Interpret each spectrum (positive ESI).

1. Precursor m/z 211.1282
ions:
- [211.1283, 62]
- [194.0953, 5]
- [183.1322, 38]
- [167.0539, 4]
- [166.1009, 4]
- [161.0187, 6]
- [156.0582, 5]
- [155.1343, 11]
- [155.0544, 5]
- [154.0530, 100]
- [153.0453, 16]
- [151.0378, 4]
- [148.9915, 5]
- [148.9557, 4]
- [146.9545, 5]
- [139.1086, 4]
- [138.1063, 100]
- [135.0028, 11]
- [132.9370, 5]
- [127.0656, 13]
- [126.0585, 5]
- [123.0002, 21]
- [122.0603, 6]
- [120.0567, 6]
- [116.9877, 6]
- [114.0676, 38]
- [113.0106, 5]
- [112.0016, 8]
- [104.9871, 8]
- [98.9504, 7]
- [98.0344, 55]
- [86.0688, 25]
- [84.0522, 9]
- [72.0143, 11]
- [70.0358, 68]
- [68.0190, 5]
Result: Mass differences fit CO to 183.1322. By mass alone: 98.0344 C3H4N3O+. No confident formula. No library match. Observed at 129 s.

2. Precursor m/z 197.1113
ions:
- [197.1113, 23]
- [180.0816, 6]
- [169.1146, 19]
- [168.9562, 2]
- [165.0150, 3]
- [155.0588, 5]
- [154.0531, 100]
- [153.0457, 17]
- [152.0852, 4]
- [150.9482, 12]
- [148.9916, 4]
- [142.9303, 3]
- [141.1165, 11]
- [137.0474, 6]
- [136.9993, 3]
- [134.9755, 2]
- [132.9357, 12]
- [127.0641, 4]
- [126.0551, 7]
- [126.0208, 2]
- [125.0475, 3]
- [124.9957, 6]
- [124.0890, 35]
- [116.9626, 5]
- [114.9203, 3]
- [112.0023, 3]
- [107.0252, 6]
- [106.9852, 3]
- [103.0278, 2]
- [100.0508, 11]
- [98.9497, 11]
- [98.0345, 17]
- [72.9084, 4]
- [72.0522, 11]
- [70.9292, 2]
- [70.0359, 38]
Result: By mass alone: 100.0508 C3H6N3O+. No confident formula. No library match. Observed at 92 s.

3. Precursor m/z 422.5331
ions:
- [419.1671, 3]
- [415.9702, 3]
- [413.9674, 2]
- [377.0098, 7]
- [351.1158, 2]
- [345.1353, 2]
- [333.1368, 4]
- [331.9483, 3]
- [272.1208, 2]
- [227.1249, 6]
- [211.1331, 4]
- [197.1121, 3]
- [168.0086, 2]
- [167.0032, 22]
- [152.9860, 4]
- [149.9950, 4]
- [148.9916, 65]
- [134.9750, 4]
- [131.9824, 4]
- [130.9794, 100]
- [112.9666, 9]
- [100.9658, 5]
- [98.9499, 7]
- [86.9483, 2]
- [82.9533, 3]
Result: Likely inorganic or metal-containing ion. Observed at 121 s.

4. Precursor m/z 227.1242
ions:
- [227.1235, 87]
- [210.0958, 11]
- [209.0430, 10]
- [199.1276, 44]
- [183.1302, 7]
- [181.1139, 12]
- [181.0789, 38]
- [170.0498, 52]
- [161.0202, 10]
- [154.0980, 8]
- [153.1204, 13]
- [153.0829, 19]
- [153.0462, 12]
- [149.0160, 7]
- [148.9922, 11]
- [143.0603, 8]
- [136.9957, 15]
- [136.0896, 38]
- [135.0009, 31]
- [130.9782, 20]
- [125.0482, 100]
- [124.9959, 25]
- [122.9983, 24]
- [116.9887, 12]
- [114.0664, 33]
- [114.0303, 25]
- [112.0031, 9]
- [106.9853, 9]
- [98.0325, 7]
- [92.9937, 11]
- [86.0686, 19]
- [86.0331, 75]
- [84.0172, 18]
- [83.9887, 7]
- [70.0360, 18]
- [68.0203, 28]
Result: By mass alone: 114.0664 C4H8N3O+. No confident formula. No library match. Observed at 122 s.

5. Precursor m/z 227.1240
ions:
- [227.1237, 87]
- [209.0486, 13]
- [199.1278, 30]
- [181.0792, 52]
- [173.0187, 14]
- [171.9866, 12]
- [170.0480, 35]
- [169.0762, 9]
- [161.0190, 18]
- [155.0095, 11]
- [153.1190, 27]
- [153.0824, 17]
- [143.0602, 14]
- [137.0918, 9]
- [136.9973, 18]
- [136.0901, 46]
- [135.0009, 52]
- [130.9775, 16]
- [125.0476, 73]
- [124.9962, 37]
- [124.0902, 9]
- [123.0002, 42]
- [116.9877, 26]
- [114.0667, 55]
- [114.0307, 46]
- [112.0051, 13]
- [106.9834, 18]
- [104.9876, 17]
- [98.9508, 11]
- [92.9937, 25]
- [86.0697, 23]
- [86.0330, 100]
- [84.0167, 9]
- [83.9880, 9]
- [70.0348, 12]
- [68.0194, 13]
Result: Possibly a dimer of the ion at 114.0667. Mass differences fit CO to 199.1278. No confident formula. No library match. Observed at 118 s.

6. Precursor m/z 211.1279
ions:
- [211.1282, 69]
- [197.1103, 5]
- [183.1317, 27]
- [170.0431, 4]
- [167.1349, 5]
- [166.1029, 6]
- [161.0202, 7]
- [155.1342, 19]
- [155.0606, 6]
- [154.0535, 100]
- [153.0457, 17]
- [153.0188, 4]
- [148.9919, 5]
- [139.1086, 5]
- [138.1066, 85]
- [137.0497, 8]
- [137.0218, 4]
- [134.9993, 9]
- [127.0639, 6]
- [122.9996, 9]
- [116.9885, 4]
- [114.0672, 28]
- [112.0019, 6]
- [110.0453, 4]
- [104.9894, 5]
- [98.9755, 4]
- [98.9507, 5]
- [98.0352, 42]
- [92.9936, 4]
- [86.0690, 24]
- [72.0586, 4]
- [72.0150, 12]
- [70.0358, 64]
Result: Mass differences fit CO to 183.1317. No confident formula. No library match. Observed at 125 s.

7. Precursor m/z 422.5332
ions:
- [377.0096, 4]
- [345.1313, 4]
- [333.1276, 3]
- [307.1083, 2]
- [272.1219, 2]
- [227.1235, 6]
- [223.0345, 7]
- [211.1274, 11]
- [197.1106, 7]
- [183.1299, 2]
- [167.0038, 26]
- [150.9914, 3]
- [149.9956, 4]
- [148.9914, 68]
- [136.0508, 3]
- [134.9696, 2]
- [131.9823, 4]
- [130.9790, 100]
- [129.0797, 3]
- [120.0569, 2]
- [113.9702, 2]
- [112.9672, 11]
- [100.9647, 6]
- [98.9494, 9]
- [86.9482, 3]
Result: Likely inorganic or metal-containing ion. Observed at 124 s.

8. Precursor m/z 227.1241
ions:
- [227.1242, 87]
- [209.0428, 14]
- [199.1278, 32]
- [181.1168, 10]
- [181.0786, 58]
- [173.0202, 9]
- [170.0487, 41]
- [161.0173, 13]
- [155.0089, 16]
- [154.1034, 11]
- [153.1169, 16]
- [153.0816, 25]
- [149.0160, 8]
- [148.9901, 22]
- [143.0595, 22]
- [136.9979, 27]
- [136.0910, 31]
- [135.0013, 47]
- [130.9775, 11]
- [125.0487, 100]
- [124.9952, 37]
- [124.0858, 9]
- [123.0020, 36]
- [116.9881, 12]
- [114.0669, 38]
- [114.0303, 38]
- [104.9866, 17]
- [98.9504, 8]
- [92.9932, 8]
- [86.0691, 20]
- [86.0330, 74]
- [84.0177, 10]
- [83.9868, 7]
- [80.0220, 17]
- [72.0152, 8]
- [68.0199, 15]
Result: Mass differences fit CO to 199.1278. No confident formula. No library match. Observed at 120 s.

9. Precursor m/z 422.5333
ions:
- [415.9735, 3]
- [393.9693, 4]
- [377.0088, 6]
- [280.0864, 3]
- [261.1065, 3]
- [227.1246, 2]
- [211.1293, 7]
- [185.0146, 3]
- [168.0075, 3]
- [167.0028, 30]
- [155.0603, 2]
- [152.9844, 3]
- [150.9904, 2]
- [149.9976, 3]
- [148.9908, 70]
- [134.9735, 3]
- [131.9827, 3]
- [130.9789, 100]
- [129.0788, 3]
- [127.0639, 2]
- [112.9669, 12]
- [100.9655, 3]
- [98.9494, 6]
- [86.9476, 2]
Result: Likely inorganic or metal-containing ion. Observed at 89 s.

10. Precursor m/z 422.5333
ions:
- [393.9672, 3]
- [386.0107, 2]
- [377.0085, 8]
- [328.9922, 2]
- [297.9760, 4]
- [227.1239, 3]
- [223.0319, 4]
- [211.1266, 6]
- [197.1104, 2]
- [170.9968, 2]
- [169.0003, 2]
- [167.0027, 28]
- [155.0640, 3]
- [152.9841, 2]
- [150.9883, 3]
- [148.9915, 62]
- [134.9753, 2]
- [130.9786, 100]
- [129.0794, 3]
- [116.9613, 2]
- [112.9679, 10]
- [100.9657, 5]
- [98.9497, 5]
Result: Likely inorganic or metal-containing ion. Observed at 87 s.

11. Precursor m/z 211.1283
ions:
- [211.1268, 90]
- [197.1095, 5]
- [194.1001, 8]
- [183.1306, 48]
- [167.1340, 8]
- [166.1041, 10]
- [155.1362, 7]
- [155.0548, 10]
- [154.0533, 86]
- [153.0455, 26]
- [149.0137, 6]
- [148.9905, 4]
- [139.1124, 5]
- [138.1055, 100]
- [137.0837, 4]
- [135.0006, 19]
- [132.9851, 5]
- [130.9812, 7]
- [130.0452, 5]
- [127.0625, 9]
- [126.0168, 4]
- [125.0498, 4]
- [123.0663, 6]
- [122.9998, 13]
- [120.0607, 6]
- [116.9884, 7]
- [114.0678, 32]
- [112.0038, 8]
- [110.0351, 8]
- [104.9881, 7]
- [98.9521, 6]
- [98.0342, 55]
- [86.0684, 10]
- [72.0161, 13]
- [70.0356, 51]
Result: By mass alone: 123.0663 C5H7N4+. No confident formula. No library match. Observed at 89 s.

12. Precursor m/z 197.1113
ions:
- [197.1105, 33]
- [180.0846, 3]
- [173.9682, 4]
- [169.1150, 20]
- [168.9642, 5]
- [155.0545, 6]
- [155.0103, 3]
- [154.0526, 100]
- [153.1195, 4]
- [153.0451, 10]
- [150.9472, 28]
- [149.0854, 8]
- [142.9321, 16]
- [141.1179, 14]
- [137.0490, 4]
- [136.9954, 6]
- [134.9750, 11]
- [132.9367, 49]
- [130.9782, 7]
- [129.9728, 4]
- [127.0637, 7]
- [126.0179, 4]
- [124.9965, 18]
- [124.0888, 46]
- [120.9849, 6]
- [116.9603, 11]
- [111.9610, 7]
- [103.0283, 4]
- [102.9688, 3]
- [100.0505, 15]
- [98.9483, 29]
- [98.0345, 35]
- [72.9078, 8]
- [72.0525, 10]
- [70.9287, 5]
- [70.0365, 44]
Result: Mass differences fit CO to 169.1150. By mass alone: 100.0505 C3H6N3O+. No confident formula. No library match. Observed at 126 s.

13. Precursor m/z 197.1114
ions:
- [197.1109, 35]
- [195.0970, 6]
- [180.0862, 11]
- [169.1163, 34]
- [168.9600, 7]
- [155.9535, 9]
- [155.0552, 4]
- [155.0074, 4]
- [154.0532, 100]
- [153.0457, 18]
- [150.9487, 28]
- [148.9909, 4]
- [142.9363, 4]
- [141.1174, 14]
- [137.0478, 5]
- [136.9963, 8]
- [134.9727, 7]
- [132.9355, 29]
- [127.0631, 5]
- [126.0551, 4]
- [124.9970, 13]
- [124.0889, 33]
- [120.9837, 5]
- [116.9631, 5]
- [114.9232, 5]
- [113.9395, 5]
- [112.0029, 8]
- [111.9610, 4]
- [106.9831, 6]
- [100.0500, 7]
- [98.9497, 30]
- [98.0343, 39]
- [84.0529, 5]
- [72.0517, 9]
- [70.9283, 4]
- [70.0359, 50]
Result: Mass differences fit CO to 169.1163. By mass alone: 100.0500 C3H6N3O+. No confident formula. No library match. Observed at 127 s.

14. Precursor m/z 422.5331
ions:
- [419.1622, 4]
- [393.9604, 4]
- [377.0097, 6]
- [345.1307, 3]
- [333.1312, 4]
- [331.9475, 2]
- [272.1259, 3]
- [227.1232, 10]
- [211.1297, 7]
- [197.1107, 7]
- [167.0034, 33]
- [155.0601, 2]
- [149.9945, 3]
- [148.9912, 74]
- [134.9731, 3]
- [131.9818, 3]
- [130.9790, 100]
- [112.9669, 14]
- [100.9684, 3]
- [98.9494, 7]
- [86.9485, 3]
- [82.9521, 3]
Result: Likely inorganic or metal-containing ion. Observed at 122 s.

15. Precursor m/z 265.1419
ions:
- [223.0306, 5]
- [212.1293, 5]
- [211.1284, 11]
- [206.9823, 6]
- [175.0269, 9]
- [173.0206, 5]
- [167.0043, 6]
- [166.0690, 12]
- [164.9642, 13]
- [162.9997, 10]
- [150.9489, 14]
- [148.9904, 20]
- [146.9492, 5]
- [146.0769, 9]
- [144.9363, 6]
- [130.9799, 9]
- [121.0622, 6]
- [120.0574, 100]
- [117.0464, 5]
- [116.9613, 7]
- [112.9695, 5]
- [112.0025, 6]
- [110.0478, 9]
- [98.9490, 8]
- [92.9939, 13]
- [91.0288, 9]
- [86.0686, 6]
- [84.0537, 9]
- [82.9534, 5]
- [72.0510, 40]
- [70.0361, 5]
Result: By mass alone: 91.0288 C5H3N2+. No confident formula. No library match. Observed at 113 s.

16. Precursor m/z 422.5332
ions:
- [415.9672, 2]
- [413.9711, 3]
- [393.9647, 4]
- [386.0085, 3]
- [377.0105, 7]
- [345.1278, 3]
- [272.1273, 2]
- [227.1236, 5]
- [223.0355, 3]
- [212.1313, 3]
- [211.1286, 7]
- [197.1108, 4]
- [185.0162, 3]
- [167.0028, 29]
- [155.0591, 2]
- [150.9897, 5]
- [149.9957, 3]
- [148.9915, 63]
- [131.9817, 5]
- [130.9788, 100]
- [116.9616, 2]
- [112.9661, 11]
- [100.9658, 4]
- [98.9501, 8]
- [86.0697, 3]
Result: Likely inorganic or metal-containing ion. Observed at 119 s.

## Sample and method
Species: Staphylococcus sp.
Mass spectrometer: impact HD
Material: culture extract of skin isolate
Medium: TSB
Extract: SPE HLB, 100% MeOH elution
Setting: human skin isolate
Title: Human Skin Microbiome Isolates
Repository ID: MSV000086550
